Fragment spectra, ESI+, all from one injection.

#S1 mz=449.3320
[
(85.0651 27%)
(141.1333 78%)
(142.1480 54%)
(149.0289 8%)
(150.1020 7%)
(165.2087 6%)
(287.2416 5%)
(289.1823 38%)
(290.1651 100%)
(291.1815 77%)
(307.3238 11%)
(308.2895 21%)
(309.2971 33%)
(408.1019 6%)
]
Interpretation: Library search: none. No formula scored well. By mass alone: 150.1020 C8H12N3+, 85.0651 C5H9O+. RT 88.2 min.

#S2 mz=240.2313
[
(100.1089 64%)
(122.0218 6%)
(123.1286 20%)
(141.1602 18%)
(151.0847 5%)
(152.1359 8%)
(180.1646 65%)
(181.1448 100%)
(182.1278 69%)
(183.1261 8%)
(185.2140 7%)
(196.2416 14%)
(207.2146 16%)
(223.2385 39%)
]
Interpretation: Ion formula probably C15H30NO+. Some main peaks are unassigned, so the spectrum may be mixed. RT 90.0 min.

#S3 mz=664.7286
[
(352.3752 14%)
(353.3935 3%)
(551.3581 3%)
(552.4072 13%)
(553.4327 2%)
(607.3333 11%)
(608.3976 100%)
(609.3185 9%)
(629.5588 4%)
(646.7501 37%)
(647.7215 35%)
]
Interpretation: Likely inorganic or metal-containing ion. Confidence 0.80. RT 88.5 min.

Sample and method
Source: Homo sapiens
MS platform: LTQ Orbitrap Velos
Sample: extract: MPLEx chloroform phase (lipids); time: 24 h; method: lipidomics, positive mode, HSS T3 column, LTQ Orbitrap Velos; material: primary human microvascular endothelial cells; treatment: icMERS-CoV infection
Data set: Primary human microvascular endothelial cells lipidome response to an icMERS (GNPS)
